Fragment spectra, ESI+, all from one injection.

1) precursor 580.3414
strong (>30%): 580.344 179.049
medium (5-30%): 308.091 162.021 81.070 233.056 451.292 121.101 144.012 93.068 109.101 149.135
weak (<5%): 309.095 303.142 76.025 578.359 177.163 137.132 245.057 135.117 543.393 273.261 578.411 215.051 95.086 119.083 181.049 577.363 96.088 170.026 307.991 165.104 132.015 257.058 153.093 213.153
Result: Tentatively CC(C)=CCCC(C)=CCCC(C)=CCCC(C)=CCSCC(NC(=O)CCC(N)C(=O)O)C(=O)NCC(=O)O or a related isomer (C30H49N3O6S, [M+H]+). (p = 0.62). It comes off at 7.4 min.
Ranked candidates for C30H49N3O6S [M+H]+: 0.62 CC(C)=CCCC(C)=CCCC(C)=CCCC(C)=CCSCC(NC(=O)CCC(N)C(=O)O)C(=O)NCC(=O)O; 0.09 CC(C)=CCCC(C)=CCCC(C)=CCCC(C)=CCNC(CCC(=O)NC(CS)C(=O)NCC(=O)O)C(=O)O; 0.29 none of these
Assigned peaks: 81.070 C6H9+; 95.086 C7H11+; 109.101 C8H13+; 121.101 C9H13+; 135.117 C10H15+; 137.132 C10H17+; 144.012 C5H6NO2S+; 177.163 C13H21+; 181.049 C9H9O4+; 215.051 C11H9N3S+•; 233.056 C11H9N2O4+; 273.261 C17H37S+; 303.142 C12H21N3O6+•; 580.344 precursor

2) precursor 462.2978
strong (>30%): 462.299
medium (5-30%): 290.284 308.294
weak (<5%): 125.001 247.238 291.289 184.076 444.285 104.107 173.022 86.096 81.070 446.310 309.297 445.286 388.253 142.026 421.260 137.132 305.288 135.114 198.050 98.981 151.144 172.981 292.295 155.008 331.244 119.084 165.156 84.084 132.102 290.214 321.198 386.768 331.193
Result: Ion formula probably C23H45NO6P+. (p = 0.58). It comes off at 7.4 min.
Assigned peaks: 81.070 C6H9+; 86.096 C5H12N+; 104.107 C5H14NO+; 132.102 C6H14NO2+; 137.132 C10H17+; 142.026 C2H9NO4P+; 184.076 C12H10NO+; 290.284 C20H36N+; 308.294 C20H38NO+; 462.299 precursor

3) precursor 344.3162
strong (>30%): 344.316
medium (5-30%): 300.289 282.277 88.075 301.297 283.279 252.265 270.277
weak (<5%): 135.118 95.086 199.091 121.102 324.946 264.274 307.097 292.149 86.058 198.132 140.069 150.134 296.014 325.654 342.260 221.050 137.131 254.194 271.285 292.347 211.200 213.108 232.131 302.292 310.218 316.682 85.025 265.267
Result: Composition C20H42NO3+; not identified further. It comes off at 7.4 min.

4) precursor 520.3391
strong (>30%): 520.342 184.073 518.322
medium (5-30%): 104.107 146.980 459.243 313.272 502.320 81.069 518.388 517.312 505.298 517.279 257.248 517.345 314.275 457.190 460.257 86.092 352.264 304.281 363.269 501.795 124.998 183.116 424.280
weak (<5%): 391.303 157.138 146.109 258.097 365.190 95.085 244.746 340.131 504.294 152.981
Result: Likely formula C26H50NO7P ([M+H]+, ion C26H51NO7P+). It comes off at 7.4 min.

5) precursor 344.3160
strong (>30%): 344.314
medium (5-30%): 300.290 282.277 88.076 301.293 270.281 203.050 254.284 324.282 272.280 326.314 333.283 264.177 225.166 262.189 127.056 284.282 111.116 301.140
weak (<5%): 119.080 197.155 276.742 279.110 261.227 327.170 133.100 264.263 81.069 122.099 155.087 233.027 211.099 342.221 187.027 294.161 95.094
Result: Composition C20H42NO3+; not identified further. It comes off at 7.4 min.

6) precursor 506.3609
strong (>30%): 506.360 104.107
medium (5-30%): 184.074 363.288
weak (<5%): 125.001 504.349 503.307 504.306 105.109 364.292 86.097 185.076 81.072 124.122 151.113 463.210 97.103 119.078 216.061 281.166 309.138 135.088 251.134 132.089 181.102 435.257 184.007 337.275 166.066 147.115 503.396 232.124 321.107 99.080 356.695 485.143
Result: Likely the lipid LPC O-18:2 (C26H52NO6P, [M+H]+). A better scan would help confirm this. (p = 0.88). It comes off at 7.4 min.
Assigned peaks: 86.097 C5H12N+; 104.107 C5H14NO+; 125.001 C2H6O4P+; 184.074 C5H15NO4P+; 363.288 C23H39O3+; 506.360 precursor

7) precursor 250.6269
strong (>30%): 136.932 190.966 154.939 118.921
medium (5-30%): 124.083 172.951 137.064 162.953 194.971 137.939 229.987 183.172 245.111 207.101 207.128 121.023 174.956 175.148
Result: Likely inorganic or metal-containing ion. (p = 0.65). It comes off at 7.4 min.

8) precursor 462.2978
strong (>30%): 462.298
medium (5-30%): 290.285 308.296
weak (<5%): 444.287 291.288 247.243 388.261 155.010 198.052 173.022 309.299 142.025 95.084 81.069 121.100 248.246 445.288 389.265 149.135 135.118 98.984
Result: Likely the lipid LPE O-18:3 (C23H44NO6P, [M+H]+). (p = 0.87). It comes off at 7.4 min.
Assigned peaks: 121.100 C9H13+; 155.010 C3H8O5P+; 198.052 C5H13NO5P+; 290.285 C20H36N+; 388.261 C20H39NO4P+; 444.287 C23H43NO5P+; 462.298 precursor

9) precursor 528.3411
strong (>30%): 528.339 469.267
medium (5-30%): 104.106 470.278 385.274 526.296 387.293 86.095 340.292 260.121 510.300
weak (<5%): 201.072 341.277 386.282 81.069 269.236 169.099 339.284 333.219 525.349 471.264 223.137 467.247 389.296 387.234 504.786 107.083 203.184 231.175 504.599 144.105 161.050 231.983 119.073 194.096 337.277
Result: Likely the lipid LPC O-18:2 (C26H52NO6P, [M+Na]+). (p = 0.75). It comes off at 7.4 min.
Assigned peaks: 81.069 C6H9+; 104.106 C5H14NO+; 194.096 C14H12N+; 231.175 C16H23O+; 333.219 C17H34O4P+; 385.274 C25H37O3+; 386.282 C21H41NO3P+; 469.267 C23H43NaO6P+; 528.339 precursor

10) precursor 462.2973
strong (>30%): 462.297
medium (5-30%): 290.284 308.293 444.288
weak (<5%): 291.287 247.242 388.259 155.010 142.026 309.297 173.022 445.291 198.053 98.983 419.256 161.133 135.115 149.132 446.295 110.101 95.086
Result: Likely the lipid LPE O-18:3 (C23H44NO6P, [M+H]+). (p = 0.87). It comes off at 7.4 min.
Assigned peaks: 98.983 H4O4P+; 142.026 C2H9NO4P+; 155.010 C3H8O5P+; 247.242 C18H31+; 290.284 C20H36N+; 308.293 C20H38NO+; 444.288 C23H43NO5P+; 462.297 precursor

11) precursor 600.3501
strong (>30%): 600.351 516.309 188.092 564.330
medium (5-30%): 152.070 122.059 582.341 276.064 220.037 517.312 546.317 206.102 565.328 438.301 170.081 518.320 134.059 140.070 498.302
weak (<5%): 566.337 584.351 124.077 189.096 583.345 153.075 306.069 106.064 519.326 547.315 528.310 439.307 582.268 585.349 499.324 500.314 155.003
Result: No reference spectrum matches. No confident formula. Neutral losses: H2O to 582.341, 2 H2O to 564.330, 3 H2O to 546.317. Low-mass fragments fit 170.081 C8H12NO3+, 152.070 C8H10NO2+, 140.070 C7H10NO2+. It comes off at 7.4 min.

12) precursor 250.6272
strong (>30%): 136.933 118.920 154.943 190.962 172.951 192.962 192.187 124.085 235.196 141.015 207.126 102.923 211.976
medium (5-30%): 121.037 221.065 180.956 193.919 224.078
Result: Likely inorganic or metal-containing ion. (p = 0.65). It comes off at 7.4 min.

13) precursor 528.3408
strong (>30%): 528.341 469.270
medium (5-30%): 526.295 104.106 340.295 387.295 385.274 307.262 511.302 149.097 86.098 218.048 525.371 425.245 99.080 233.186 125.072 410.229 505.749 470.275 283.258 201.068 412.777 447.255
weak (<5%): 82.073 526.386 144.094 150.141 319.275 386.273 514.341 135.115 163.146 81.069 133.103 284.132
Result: Ion formula probably C26H52NNaO6P+. (p = 0.57). It comes off at 7.4 min.
Assigned peaks: 81.069 C6H9+; 99.080 C6H11O+; 104.106 C5H14NO+; 307.262 C20H35O2+; 385.274 C25H37O3+; 469.270 C23H43NaO6P+; 528.341 precursor

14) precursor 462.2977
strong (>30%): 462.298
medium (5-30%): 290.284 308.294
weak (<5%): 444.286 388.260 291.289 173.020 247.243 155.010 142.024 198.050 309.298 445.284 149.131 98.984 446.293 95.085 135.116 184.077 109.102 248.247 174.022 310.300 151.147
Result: Likely the lipid LPE O-18:3 (C23H44NO6P, [M+H]+). (p = 0.86). It comes off at 7.4 min.
Assigned peaks: 95.085 C7H11+; 98.984 H4O4P+; 109.102 C8H13+; 135.116 C10H15+; 155.010 C3H8O5P+; 173.020 C3H10O6P+; 247.243 C18H31+; 290.284 C20H36N+; 308.294 C20H38NO+; 388.260 C20H39NO4P+; 444.286 C23H43NO5P+; 462.298 precursor

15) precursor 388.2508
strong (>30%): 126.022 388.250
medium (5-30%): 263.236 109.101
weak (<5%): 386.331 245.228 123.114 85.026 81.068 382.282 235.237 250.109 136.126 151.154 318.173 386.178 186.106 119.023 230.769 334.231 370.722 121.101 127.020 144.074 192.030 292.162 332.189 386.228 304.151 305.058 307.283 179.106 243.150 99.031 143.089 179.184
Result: A weak lead: FA 18:2 amide of taurine, C20H37NO4S, [M+H]+. A better scan would help confirm this. (p = 0.69). It comes off at 7.5 min.
Assigned peaks: 109.101 C8H13+; 126.022 C2H8NO3S+; 263.236 C18H31O+; 388.250 precursor

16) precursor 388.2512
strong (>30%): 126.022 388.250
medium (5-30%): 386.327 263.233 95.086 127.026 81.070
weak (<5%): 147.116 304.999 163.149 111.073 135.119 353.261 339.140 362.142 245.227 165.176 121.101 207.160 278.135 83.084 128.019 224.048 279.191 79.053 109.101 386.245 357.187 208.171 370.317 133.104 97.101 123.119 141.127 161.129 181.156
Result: A weak lead: FA 18:2 amide of taurine, C20H37NO4S, [M+H]+. A better scan would help confirm this. (p = 0.69). It comes off at 7.5 min.
Assigned peaks: 81.070 C6H9+; 95.086 C7H11+; 126.022 C2H8NO3S+; 147.116 C11H15+; 388.250 precursor

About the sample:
Organism: Mus musculus
MS platform: maXis
Sample metadata: treatment: high-fat diet; material: feces; time: 11 months; method: reverse phase C18, ESI positive, maXis Impact HD; strain: C57Bl/6; health: HCC; extract: ethanol-water (9:1); antibiotics: none
Project: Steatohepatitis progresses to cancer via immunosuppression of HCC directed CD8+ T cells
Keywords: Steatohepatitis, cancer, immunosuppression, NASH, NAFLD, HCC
